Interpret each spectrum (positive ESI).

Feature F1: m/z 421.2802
87.0405	33
89.0601	47	C4H9O2+
99.0419	110
101.0949	77	C6H13O+
145.1210	999	C8H17O2+
146.1258	33
147.1280	41
163.1379	49
213.1140	40
259.1521	41	C13H23O5+
277.1576	51
277.1715	52
303.1806	139	C15H27O6+
304.1845	57
Tentative composition C21H41O8+. (p = 0.61). Retention 348 s.
Structure candidates for C21H40O8 [M+H]+, most likely first: bis[2-(2-butoxyethoxy)ethyl] 2,2-dimethylpropanedioate, CCCCOCCOCCOC(=O)C(C)(C)C(=O)OCCOCCOCCCC: 0.10; bis[2-(2-butoxyethoxy)ethyl] 2-ethylpropanedioate, CCCCOCCOCCOC(=O)C(CC)C(=O)OCCOCCOCCCC: 0.09; bis[2-(2-butoxyethoxy)ethyl] pentanedioate, CCCCOCCOCCOC(=O)CCCC(=O)OCCOCCOCCCC: 0.06; bis[2-(2-butoxyethoxy)ethyl] 2-methylbutanedioate, CCCCOCCOCCOC(=O)CC(C)C(=O)OCCOCCOCCCC: 0.04; other: 0.71

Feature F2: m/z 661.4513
131.0719	99
133.0849	416	C6H13O3+
177.1102	267
178.1177	78
209.1182	149	C12H17O3+
221.1378	130	C10H21O5+
247.2040	332	C17H27O+
248.2115	83	C17H28O+•
273.2215	124	C19H29O+
291.2333	602	C19H31O2+
317.2477	101	C21H33O2+
335.2597	134	C21H35O3+
535.3054	96
661.4535	999	C35H65O11+ precursor
Tentative composition C35H65O11+. (p = 0.63). Retention 384 s.
Structure candidates for C35H64O11 [M+H]+, most likely first: CCCCCCCCCc1ccc(OCCOCCOCCOCCOCCOCCOCCOCCOCCOCCO)cc1: 0.37; CCCCCCCCCc1ccccc1OCCOCCOCCOCCOCCOCCOCCOCCOCCOCCO: 0.07; CCCCCCCCCc1ccc(C(O)COCCOCCOCCOCCOCCOCCOCCOCCOCCO)cc1: 0.04; other: 0.52

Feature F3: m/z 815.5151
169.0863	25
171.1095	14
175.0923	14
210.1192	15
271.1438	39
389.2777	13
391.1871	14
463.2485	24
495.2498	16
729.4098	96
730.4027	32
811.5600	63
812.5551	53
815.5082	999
Tentative composition C41H76NaO14+. This ion alone may not settle the call. Retention 380 s.

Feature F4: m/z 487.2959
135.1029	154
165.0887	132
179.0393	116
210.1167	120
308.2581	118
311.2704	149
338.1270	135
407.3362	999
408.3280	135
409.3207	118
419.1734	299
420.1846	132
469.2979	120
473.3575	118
Tentative composition C22H47O9S+. This scan alone may not settle the call. Retention 368 s.

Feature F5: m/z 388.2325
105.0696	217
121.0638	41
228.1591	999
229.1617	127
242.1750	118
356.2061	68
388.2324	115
Losses from the precursor: C6H10O4 to 242.1750. Low-mass fragments fit 105.0696 C8H9+. No confident formula. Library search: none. Retention 290 s.

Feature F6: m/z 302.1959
100.1156	110
129.0580	119	C9H7N+•
143.0721	122	C10H9N+•
155.0846	85	C12H11+
210.1461	171
213.0956	117
241.0886	149
242.1741	999	C13H24NO3+
243.1796	245
270.1694	709	C14H24NO4+
271.1689	151
272.0984	106
272.1712	112
302.1936	572	C15H28NO5+ precursor
Likely formula C15H27NO5 ([M+H]+, ion C15H28NO5+). (p = 0.72). Retention 264 s.
Structure candidates for C15H27NO5 [M+H]+, most likely first: CC(=O)OCC(C(C)C)N(C)C(=O)C(OC(C)=O)C(C)C: 0.12; other: 0.88

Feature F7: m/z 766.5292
89.0599	65	C4H9O2+
127.1452	72
133.0846	218	C6H13O3+
177.1092	241
247.2067	233	C17H27O+
271.1530	56	C14H23O5+
291.2320	327	C19H31O2+
305.2534	63
319.2265	60	C20H31O3+
335.2618	85	C24H33N+•
377.2714	67	C26H35NO+•
749.4967	194
750.5212	64
766.5328	999	C39H76NO13+ precursor
Tentative composition C39H76NO13+. (p = 0.84). Retention 380 s.

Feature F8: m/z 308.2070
99.0436	74	C5H7O2+
101.0596	223	C5H9O2+
129.0542	894	C6H9O3+
130.0586	40
145.1217	366	C8H17O2+
173.0806	999
174.0841	102
259.1529	67	C13H23O5+
277.1654	205	C13H25O6+
291.1800	631	C14H27O6+
292.1838	100
Likely formula C14H26O6 ([M+NH4]+, ion C14H30NO6+). (p = 1.00). Retention 282 s.
Structure candidates for C14H26O6 [M+NH4]+, most likely first: CCCCOCCOCCOC(=O)CCCC(=O)OC (in silico): 0.12; other: 0.88

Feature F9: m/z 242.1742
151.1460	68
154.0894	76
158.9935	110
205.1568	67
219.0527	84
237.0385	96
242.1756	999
Tentative composition C13H24NO3+. This scan alone may not settle the call. Retention 289 s.

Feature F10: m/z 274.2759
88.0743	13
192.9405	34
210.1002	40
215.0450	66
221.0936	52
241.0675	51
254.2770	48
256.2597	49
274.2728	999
Tentative composition C16H36NO2+. This scan alone may not settle the call. Retention 286 s.

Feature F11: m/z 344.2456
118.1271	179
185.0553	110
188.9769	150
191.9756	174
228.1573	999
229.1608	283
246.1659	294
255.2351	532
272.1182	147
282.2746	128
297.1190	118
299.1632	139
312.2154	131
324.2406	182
Losses from the precursor: HF to 324.2406. No confident formula. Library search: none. Retention 337 s.

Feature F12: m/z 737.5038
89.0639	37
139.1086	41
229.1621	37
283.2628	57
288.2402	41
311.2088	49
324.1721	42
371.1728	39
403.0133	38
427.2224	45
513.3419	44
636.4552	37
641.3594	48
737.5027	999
Tentative composition C36H74NaO13+. This ion alone may not settle the call. Retention 392 s.

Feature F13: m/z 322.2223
111.0432	127	C6H7O2+
115.0750	97	C6H11O2+
143.0698	243	C7H11O3+
145.1224	192	C8H17O2+
155.0689	112	C8H11O3+
161.0796	113	C7H13O4+
163.1347	97
187.0957	999
188.0990	118
255.1609	76
273.1701	91	C14H25O5+
291.1809	124	C14H27O6+
305.1942	668	C15H29O6+
306.2021	83
Likely formula C15H28O6 ([M+NH4]+, ion C15H32NO6+). (p = 1.00). Retention 298 s.

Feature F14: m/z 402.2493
242.1745	999	C13H24NO3+
243.1779	129
260.1847	38
370.2238	34
402.2503	102	C20H36NO7+ precursor
Tentative composition C20H36NO7+. (p = 0.57). Retention 300 s.

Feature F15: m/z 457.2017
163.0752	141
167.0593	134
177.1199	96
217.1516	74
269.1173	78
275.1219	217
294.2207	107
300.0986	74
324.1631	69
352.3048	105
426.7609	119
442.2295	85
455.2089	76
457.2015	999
Tentative composition C24H31FNaO6+. This ion alone may not settle the call. Retention 258 s.

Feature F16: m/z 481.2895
228.1588	967	C12H22NO3+
229.1607	54
254.1354	268	C11H21NNaO4+
255.1414	32
481.2882	999	C23H42N2NaO7+ precursor
Likely formula C23H42N2O7 ([M+Na]+, ion C23H42N2NaO7+). (p = 0.76). Retention 273 s.

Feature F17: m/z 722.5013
133.0846	165	C6H13O3+
165.0896	65	C10H13O2+
175.0979	27	C11H13NO+•
177.1106	115	C8H17O4+
191.1068	28	C12H15O2+
209.1181	39	C12H17O3+
221.1357	58
247.2070	142	C17H27O+
291.2311	193	C19H31O2+
292.2403	42	C19H32O2+•
335.2564	35	C21H35O3+
705.4714	91
706.4786	34
722.5049	999	C37H72NO12+ precursor
[M+NH4]+ of C37H68O12; a weak lead is CCCCCCCCCc1ccc(OCCOCCOCCOCCOCCOCCOCCOCCOCCOCCOCCO)cc1 or something close to it. (p = 0.52). Retention 382 s.
Structure candidates for C37H68O12 [M+NH4]+, most likely first: CCCCCCCCCc1ccc(OCCOCCOCCOCCOCCOCCOCCOCCOCCOCCOCCO)cc1: 0.27; CCCCCCC(C)(C)c1ccc(OCCOCCOCCOCCOCCOCCOCCOCCOCCOCCOCCO)cc1: 0.14; CCC(C)CCC(CC)c1ccc(OCCOCCOCCOCCOCCOCCOCCOCCOCCOCCOCCO)cc1: 0.03; other: 0.56

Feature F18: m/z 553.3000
125.0920	82
131.0850	63	C10H11+
157.1072	66
223.1351	64	C10H23O3S+
227.1906	63
279.2311	82
293.2078	100
315.1067	68
385.2673	55
411.2281	66
473.3413	999	C24H50NaO7+
474.3484	286
475.3419	102
551.3603	92
Likely formula C24H50O10S ([M+Na]+, ion C24H50NaO10S+). This scan alone may not settle the call. (p = 0.75). Retention 370 s.
Structure candidates for C24H50O10S [M+Na]+, most likely first: CCCCCCCCCCCCOCCOCCOCCOCCOCCOCCOS(=O)(=O)O: 0.37; other: 0.63

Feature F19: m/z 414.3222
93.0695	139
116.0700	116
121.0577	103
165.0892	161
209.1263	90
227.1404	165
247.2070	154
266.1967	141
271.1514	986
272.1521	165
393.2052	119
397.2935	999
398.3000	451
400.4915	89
Ion formula C23H44NO5+; adduct and structure open. This scan alone may not settle the call. Retention 387 s.

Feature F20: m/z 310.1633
128.1111	53
143.1049	57
155.1154	52
221.1100	39
227.0523	58
228.1586	37	C12H22NO3+
242.1754	750	C13H24NO3+
243.1763	136
247.0348	38
279.1239	30
293.1810	44
293.2071	38
310.1630	999	C14H25NNaO5+ precursor
Tentative composition C14H25NNaO5+. This scan alone may not settle the call. (p = 0.65). Retention 255 s.

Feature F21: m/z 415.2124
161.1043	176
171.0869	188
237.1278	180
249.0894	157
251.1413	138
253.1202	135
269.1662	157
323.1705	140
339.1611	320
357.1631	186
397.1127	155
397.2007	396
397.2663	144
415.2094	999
Ion formula C24H31O6+; adduct and structure open. Possibly formed in the source. Retention 258 s.

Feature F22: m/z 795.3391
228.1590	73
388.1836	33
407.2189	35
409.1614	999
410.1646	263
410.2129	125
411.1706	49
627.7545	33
Tentative composition C44H52NaO12+. This ion alone may not settle the call. (p = 0.71). Retention 291 s.

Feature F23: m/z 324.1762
115.0716	69
116.0787	89
163.1141	76
173.1190	104	C12H15N+•
190.0040	86
211.1490	78
225.0751	55
231.1389	123	C15H19O2+
239.1254	93	C11H20NaO4+
242.1743	999
244.1772	80
288.1676	68
307.1953	80
324.1765	801	C15H27NNaO5+ precursor
Tentative composition C15H27NNaO5+. This ion alone may not settle the call. (p = 0.83). Retention 264 s.

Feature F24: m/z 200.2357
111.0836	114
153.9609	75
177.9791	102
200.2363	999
Tentative composition C13H30N+. This scan alone may not settle the call. Retention 291 s.

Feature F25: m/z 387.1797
95.0494	70	C6H7O+
99.0787	46
105.0706	71	C8H9+
111.0899	53
119.0494	999	C8H7O+
120.0553	83
131.0720	65
138.0678	44
229.1377	55
249.1161	176
267.1201	585
268.1241	87
313.1525	57
385.2221	228
Tentative composition C22H27O6+. This scan alone may not settle the call. (p = 0.71). Retention 318 s.
Structure candidates for C22H26O6 [M+H]+, most likely first: Cc1ccc(C2OCC(C(O)C(O)C3COC(c4ccc(C)cc4)O3)O2)cc1: 0.07; O=C(Cc1ccccc1)c1ccc2c(c1)OCCOCCOCCOCCO2: 0.03; other: 0.90

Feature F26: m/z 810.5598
121.0665	38
133.0851	88	C6H13O3+
175.0949	95
177.1116	147	C8H17O4+
209.1206	44	C15H15N+•
211.1335	36	C12H19O3+
221.1347	41
247.2051	233	C17H27O+
291.2321	230	C19H31O2+
292.2363	67
309.1931	42	C17H27NO4+•
417.2765	36	C29H37O2+
485.3075	45
810.5569	999	C41H80NO14+ precursor
Tentative composition C41H80NO14+. This scan alone may not settle the call. (p = 0.71). Retention 381 s.
Structure candidates for C41H76O14 [M+NH4]+, most likely first: CCCCCCCCCc1ccc(OCCOCCOCCOCCOCCOCCOCCOCCOCCOCCOCCOCCOCCO)cc1: 0.30; other: 0.70

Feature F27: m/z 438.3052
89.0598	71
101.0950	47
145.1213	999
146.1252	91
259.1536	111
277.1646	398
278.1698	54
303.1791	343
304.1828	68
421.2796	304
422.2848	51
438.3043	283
Losses from the precursor: NH3 to 421.2796. Low-mass fragments fit 89.0598 C4H9O2+. No confident formula. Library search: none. Retention 348 s.

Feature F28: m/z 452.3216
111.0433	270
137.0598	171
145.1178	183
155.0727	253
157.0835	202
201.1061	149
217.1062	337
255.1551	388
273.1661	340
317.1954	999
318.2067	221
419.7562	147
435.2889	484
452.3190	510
Tentative composition C22H46NO8+. Retention 358 s.

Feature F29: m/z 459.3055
186.1493	39
196.1334	40
214.1426	122	C11H20NO3+
228.1595	999	C12H22NO3+
229.1621	133
342.1889	62	C17H28NO6+
459.3062	124	C23H43N2O7+ precursor
Tentative composition C23H43N2O7+. (p = 0.51). Retention 274 s.

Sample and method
Organism: Homo sapiens
Acquired on: maXis
Preparation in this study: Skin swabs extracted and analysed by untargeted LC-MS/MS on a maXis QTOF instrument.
Clinical group: healthy
Material: skin swab
Project: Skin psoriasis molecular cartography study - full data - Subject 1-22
Keywords: Skin, Psoriasis
